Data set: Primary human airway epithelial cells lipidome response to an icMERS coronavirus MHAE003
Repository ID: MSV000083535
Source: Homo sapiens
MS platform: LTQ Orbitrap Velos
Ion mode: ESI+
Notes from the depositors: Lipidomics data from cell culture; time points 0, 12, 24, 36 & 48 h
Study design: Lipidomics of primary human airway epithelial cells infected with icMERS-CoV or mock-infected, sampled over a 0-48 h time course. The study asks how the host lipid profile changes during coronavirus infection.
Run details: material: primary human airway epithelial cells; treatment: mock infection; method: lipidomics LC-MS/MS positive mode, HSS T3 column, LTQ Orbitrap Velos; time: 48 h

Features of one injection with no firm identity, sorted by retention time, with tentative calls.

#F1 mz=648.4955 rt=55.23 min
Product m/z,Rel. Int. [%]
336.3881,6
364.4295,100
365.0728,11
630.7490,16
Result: Composition C35H71NO7P+; not identified further. This scan alone may not settle the call.

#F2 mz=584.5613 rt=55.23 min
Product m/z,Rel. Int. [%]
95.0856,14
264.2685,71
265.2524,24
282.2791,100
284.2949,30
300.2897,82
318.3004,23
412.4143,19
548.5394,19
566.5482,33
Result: Likely the lipid Cer 36:0;O3 (C36H73NO4, [M+H]+).
Peak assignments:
- m/z 566.5482 C36H72NO3+ (H2O lost)
- m/z 548.5394 C36H70NO2+ (2 H2O lost)
- m/z 412.4143 C26H54NO2+ (C10H20O2 lost)
- m/z 318.3004 C18H40NO3+
- m/z 300.2897 C18H38NO2+
- m/z 284.2949 C18H38NO+
- m/z 282.2791 C18H36NO+
- m/z 265.2524 C18H33O+
- m/z 264.2685 C18H34N+
- m/z 95.0856 C7H11+

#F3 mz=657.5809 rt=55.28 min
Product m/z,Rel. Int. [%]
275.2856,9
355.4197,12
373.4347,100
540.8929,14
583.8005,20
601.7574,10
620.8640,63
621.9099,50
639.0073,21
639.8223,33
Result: Composition C43H77O4+; not identified further. This scan alone may not settle the call. Much of the strong signal is not assigned to this ion.

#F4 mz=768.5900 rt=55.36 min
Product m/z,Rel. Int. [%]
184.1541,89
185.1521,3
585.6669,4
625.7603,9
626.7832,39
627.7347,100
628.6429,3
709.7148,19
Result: Ion formula probably C44H83NO7P+. Much of the strong signal is not assigned to this ion.

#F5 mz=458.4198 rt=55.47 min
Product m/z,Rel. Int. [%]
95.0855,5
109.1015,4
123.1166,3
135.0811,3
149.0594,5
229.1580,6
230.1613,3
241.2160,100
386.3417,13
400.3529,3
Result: Ion C27H56NO4+, likely [M+NH4]+ of C27H52O4; structure open. Likely class: Fatty Acyls.
Ranked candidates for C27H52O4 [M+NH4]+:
- 2-dodecanoyloxypropyl dodecanoate, CCCCCCCCCCCC(=O)OCC(C)OC(=O)CCCCCCCCCCC (0.30)
- 3-dodecanoyloxypropyl dodecanoate, CCCCCCCCCCCC(=O)OCCCOC(=O)CCCCCCCCCCC (0.07)
- none of these (0.63)
Peak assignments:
- m/z 241.2160 C15H29O2+
- m/z 109.1015 C8H13+
- m/z 95.0855 C7H11+

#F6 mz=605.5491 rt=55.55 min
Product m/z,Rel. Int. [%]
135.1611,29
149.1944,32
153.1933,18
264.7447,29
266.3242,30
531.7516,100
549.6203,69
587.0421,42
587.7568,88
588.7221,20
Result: Composition C39H73O4+; not identified further. This scan alone may not settle the call.

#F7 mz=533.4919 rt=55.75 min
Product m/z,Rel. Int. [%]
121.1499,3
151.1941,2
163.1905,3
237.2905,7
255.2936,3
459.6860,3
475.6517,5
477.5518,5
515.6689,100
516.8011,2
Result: Composition C35H65O3+; not identified further. This scan alone may not settle the call. Much of the strong signal is not assigned to this ion.

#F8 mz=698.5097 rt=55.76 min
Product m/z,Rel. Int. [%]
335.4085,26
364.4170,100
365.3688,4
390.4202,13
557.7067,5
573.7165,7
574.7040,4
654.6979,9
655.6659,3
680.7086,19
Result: Ion formula probably C39H73NO7P+. Much of the strong signal is not assigned to this ion.

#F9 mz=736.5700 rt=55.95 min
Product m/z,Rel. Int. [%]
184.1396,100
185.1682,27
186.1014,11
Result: Ion formula probably C43H78NO8+. This scan alone may not settle the call. Much of the strong signal is not assigned to this ion.

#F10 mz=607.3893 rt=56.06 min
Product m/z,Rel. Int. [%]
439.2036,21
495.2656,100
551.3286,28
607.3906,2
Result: Ion C38H56O4P+, likely [M+H]+ of C38H55O4P; structure open. Likely class: Organic phosphoric acids and derivatives.
Ranked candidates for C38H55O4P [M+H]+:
- CC(C)(C)c1ccc(OP(=O)(Oc2ccc(C(C)(C)C)cc2C(C)(C)C)Oc2ccc(C(C)(C)C)cc2C(C)(C)C)cc1 (in silico) (0.16)
- (2-tert-butylphenyl) bis(2,4-ditert-butylphenyl) phosphate, CC(C)(C)c1ccc(OP(=O)(Oc2ccccc2C(C)(C)C)Oc2ccc(C(C)(C)C)cc2C(C)(C)C)c(C(C)(C)C)c1 (0.04)
- none of these (0.80)
Peak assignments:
- m/z 607.3906 precursor
- m/z 551.3286 C34H48O4P+ (C4H8 lost)
- m/z 495.2656 C30H40O4P+ (C8H16 lost)
- m/z 439.2036 C26H32O4P+ (C12H24 lost)

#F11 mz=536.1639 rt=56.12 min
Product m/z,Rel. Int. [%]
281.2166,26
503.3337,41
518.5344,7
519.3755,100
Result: Reads as siloxane background ion. This scan alone may not settle the call.

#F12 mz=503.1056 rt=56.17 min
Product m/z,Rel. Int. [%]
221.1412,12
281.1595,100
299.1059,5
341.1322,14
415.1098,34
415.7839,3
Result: Reads as siloxane background ion. This scan alone may not settle the call.

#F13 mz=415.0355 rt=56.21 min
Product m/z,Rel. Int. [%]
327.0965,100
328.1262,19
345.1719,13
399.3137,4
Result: Reads as inorganic or metal-containing ion. This scan alone may not settle the call.

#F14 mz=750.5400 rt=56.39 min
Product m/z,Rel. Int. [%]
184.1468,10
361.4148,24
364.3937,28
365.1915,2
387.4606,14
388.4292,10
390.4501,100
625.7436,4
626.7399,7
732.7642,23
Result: Composition C43H77NO7P+; not identified further. This scan alone may not settle the call. Much of the strong signal is not assigned to this ion.

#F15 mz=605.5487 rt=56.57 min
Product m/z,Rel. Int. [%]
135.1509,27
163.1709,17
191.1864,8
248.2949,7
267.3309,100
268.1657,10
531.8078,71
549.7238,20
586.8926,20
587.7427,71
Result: Composition C39H73O4+; not identified further. This scan alone may not settle the call.

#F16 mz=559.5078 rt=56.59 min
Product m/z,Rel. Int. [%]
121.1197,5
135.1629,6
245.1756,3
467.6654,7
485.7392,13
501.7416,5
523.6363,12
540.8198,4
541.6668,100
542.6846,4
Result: Ion formula probably C37H67O3+. This ion alone may not settle the call. Much of the strong signal is not assigned to this ion.

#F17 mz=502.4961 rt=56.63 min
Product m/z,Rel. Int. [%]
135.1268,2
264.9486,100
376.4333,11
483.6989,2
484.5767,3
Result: Ion formula probably C34H64NO+. This ion alone may not settle the call.

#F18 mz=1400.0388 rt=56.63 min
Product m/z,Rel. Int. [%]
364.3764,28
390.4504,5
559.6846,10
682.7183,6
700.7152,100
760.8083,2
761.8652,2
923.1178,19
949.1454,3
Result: Ion formula probably C78H149N2O14P2+. This ion alone may not settle the call. Much of the strong signal is not assigned to this ion.

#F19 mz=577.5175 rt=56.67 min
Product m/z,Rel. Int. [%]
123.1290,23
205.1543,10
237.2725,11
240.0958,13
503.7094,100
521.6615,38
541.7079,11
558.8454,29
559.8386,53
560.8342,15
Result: Composition C37H69O4+; not identified further. This scan alone may not settle the call.

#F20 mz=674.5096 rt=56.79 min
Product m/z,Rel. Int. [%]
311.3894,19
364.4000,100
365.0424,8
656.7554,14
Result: Ion formula probably C37H73NO7P+. Much of the strong signal is not assigned to this ion.

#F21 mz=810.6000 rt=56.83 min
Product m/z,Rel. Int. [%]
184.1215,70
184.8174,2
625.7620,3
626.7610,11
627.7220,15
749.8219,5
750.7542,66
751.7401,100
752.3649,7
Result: Ion formula probably C46H85NO8P+. This scan alone may not settle the call. Much of the strong signal is not assigned to this ion.

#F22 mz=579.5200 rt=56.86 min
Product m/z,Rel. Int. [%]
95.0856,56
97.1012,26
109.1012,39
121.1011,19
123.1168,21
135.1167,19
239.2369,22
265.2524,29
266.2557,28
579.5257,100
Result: Low-mass fragments fit 135.1167 C10H15+, 123.1168 C9H15+, 121.1011 C9H13+, 109.1012 C8H13+, 97.1012 C7H13+, 95.0856 C7H11+. Formula: undetermined. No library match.

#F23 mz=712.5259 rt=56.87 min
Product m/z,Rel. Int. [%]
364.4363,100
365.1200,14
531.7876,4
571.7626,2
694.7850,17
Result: Composition C40H75NO7P+; not identified further. This scan alone may not settle the call. Much of the strong signal is not assigned to this ion.

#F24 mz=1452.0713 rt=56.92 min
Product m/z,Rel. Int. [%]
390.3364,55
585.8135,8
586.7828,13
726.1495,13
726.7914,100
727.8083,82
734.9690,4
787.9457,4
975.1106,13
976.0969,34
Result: Ion formula probably C82H153N2O14P2+. This ion alone may not settle the call. Much of the strong signal is not assigned to this ion.

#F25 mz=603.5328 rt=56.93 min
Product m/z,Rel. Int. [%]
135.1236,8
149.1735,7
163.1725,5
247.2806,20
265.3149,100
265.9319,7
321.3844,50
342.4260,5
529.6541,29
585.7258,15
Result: Composition C39H71O4+; not identified further. This scan alone may not settle the call. Much of the strong signal is not assigned to this ion.

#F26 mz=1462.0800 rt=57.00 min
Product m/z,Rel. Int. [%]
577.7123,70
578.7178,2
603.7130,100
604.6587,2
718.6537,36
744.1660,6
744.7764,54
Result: Ion formula probably C78H156N2NaO16P2+. This ion alone may not settle the call. Much of the strong signal is not assigned to this ion.

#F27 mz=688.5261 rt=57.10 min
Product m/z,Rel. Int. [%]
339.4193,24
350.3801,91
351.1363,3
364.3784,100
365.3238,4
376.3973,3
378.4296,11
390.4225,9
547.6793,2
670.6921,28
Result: Composition C38H75NO7P+; not identified further. This scan alone may not settle the call. Much of the strong signal is not assigned to this ion.

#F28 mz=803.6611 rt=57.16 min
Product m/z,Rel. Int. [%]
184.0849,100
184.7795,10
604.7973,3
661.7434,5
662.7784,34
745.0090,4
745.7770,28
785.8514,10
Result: Likely the lipid SM 40:1;O3 (C45H91N2O7P, [M+H]+). This scan alone may not settle the call.

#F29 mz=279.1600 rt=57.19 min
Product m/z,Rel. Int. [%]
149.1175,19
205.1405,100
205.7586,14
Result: Ion formula probably C16H23O4+. This scan alone may not settle the call. Much of the strong signal is not assigned to this ion.

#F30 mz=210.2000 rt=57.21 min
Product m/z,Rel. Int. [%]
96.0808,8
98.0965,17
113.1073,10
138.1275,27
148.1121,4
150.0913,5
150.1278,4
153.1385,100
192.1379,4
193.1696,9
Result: Formula: undetermined. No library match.
